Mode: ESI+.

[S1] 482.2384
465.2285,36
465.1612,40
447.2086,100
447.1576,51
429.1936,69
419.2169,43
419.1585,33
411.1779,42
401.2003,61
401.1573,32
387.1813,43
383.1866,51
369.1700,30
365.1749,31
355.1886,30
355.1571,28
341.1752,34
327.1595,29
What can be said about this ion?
Ion C24H36NO9+, likely [M+NH4]+ of C24H32O9; structure open. tR 6.5 min.

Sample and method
Source given for the study: Ocean Environmental Samples
Acquired on: Q Exactive
Method: Q Exactive
Title: 220420 EcoHABMBARI0421 EnvMetabOrbi
MassIVE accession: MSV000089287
